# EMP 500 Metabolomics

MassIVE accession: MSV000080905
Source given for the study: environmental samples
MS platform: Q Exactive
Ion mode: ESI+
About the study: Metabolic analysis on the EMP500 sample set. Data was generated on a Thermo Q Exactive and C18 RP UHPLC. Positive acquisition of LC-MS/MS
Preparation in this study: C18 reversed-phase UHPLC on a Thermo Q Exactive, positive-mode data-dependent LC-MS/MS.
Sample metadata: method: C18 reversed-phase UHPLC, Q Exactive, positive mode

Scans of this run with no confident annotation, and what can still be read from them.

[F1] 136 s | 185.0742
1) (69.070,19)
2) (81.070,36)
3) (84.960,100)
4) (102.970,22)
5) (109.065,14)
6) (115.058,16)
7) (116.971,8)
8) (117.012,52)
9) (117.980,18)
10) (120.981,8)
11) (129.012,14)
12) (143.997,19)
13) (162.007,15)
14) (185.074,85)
Neutral losses: C4H8 to 129.012, C5H8 to 117.012. By mass alone: 109.065 C7H9O+, 81.070 C6H9+, 69.070 C5H9+.

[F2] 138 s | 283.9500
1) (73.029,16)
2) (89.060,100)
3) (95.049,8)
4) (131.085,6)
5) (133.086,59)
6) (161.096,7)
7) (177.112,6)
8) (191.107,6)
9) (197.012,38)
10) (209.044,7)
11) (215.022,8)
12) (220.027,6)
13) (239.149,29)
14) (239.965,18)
By mass alone: 73.029 C3H5O2+.

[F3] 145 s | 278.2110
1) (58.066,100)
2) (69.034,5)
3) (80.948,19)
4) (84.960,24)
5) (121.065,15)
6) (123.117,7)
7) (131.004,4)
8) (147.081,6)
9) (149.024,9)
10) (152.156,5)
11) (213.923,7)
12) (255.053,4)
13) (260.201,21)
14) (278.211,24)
C17H28NO2+; most likely C17H27NO2 as [M+H]+. No structure assigned. This scan alone may not settle the call. Estimated probability 0.80.
Chance of each structure for C17H27NO2 [M+H]+: Venlafaxine, COc1ccc(C(CN(C)C)C2(O)CCCCC2)cc1: 0.35; other: 0.65
Peak formulas, by exact mass: 278.211 C17H28NO2+ precursor; 260.201 C17H26NO+ loss of H2O; 147.081 C10H11O+; 123.117 C9H15+; 121.065 C8H9O+; 69.034 C4H5O+; 58.066 C3H8N+

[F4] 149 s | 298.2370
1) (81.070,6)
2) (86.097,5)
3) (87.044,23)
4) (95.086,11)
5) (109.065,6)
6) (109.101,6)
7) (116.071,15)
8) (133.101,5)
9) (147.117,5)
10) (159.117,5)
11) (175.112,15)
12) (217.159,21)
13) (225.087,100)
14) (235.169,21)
Ion formula probably C17H32NO3+. Much of the strong signal is not assigned to this ion.

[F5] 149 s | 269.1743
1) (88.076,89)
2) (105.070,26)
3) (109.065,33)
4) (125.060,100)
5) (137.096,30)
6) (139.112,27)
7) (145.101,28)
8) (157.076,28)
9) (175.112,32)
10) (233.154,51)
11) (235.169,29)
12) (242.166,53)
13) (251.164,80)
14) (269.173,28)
C15H25O4+; most likely C15H24O4 as [M+H]+. No structure assigned. Estimated probability 0.86.
Peak formulas, by exact mass: 269.173 C15H25O4+ precursor; 251.164 C15H23O3+ loss of H2O; 233.154 C15H21O2+ loss of 2 H2O; 175.112 C12H15O+ loss of C3H10O3; 145.101 C11H13+; 139.112 C9H15O+; 137.096 C9H13O+; 125.060 C7H9O2+; 109.065 C7H9O+; 105.070 C8H9+

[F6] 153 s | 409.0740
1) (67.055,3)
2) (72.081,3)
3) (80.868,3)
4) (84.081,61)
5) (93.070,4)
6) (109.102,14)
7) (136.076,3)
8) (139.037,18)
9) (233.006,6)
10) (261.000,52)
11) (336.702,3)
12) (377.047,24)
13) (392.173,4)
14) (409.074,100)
Neutral losses: CH4O to 377.047. By mass alone: 109.102 C8H13+, 93.070 C7H9+, 84.081 C5H10N+, 72.081 C4H10N+, 67.055 C5H7+. Often a marker: 84.081 (lysine or pipecolate immonium); isomers are possible. Ranked ion formulas (unconfirmed): C14H21N2O8S2+, score 0.27.

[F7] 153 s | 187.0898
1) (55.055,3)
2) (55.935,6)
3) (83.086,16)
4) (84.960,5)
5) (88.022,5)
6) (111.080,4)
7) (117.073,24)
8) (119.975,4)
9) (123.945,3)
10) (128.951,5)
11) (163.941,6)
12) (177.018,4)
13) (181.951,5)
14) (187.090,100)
Ion formula probably C8H15N2OS+. Estimated probability 0.59.
Chance of each structure for C8H14N2OS [M+H]+: 2-amino-5-pentan-2-yl-1,3-thiazol-4-one, CCCC(C)C1SC(N)=NC1=O: 0.14; 2-amino-5-methyl-5-(2-methylpropyl)-1,3-thiazol-4-one, CC(C)CC1(C)SC(N)=NC1=O: 0.08; 2-amino-5-ethyl-5-propan-2-yl-1,3-thiazol-4-one, CCC1(C(C)C)SC(N)=NC1=O: 0.06; other: 0.72
Peak formulas, by exact mass: 187.090 C8H15N2OS+ precursor; 117.073 C6H13S+ loss of C2H2N2O; 111.080 C7H11O+ loss of CH4N2S; 88.022 C3H6NS+ loss of C5H9NO; 83.086 C6H11+; 55.055 C4H7+

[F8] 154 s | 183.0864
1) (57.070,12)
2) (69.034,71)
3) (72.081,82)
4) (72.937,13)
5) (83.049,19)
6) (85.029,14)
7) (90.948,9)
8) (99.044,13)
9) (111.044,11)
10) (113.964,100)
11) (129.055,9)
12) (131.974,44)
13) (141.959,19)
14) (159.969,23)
C6H15O6+; most likely C6H14O6 as [M+H]+. No structure assigned. Much of the strong signal is not assigned to this ion.

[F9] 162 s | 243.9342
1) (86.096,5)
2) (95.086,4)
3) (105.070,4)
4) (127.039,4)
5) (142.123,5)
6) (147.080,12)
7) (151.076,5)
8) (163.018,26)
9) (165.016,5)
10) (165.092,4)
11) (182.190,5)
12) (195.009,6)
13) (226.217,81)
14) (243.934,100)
No confident match or formula.

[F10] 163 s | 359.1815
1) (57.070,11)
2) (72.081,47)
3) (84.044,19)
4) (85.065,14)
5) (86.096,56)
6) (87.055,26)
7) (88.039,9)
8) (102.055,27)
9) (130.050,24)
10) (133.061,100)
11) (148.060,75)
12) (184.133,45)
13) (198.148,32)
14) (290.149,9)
Ion formula probably C16H27N2O7+. This scan alone may not settle the call. Estimated probability 0.73.
Peak formulas, by exact mass: 198.148 C11H20NO2+; 184.133 C10H18NO2+; 148.060 C5H10NO4+; 133.061 C4H9N2O3+; 130.050 C5H8NO3+; 102.055 C4H8NO2+; 88.039 C3H6NO2+; 87.055 C3H7N2O+; 86.096 C5H12N+; 85.065 C5H9O+; 84.044 C4H6NO+; 72.081 C4H10N+; 57.070 C4H9+

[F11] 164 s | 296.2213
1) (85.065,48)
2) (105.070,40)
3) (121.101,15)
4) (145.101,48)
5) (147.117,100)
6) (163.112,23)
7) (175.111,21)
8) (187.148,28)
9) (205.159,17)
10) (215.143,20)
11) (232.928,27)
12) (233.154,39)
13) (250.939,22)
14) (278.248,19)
C17H30NO3+; most likely C17H26O3 as [M+NH4]+. No structure assigned. Estimated probability 0.78.
Peak formulas, by exact mass: 233.154 C15H21O2+ loss of C2H9NO; 215.143 C15H19O+ loss of C2H11NO2; 205.159 C14H21O+ loss of C3H9NO2; 187.148 C14H19+; 163.112 C11H15O+; 147.117 C11H15+; 145.101 C11H13+; 121.101 C9H13+; 105.070 C8H9+; 85.065 C5H9O+

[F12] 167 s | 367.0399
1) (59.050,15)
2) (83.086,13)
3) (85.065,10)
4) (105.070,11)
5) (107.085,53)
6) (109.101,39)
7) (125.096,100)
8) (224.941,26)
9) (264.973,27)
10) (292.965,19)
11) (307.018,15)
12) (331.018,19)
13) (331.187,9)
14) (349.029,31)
Neutral losses: H2O to 349.029, 2 H2O to 331.018, C2H4O2 to 307.018. By mass alone: 109.101 C8H13+, 107.085 C8H11+, 105.070 C8H9+, 85.065 C5H9O+, 83.086 C6H11+, 59.050 C3H7O+. Ranked ion formulas (unconfirmed): C14H16BrN4O3+, score 0.20; C17H16ClO5S+, score 0.09.

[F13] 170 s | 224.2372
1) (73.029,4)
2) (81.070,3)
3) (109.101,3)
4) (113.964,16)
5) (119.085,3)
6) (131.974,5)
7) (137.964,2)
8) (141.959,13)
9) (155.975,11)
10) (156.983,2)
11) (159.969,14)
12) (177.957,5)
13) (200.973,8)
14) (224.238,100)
Ion formula probably C15H30N+. Another ion of the same compound would help confirm this.

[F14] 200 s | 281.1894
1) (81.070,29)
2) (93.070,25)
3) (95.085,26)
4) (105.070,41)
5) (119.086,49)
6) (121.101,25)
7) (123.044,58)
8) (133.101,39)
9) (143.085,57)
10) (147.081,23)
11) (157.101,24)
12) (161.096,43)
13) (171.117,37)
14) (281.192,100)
By mass alone: 171.117 C13H15+, 157.101 C12H13+, 143.085 C11H11+, 133.101 C10H13+, 121.101 C9H13+, 119.086 C9H11+, 105.070 C8H9+, 95.085 C7H11+, 93.070 C7H9+, 81.070 C6H9+.

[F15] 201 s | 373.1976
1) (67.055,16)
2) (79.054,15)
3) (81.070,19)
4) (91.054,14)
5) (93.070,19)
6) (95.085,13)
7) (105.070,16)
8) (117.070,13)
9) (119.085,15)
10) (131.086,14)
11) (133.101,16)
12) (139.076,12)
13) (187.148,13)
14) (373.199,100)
Ion formula probably C20H30NaO5+. Estimated probability 0.61.
Peak formulas, by exact mass: 373.199 C20H30NaO5+ precursor; 187.148 C14H19+; 139.076 C8H11O2+; 133.101 C10H13+; 131.086 C10H11+; 119.085 C9H11+; 117.070 C9H9+; 105.070 C8H9+; 95.085 C7H11+; 93.070 C7H9+; 91.054 C7H7+; 81.070 C6H9+; 79.054 C6H7+; 67.055 C5H7+
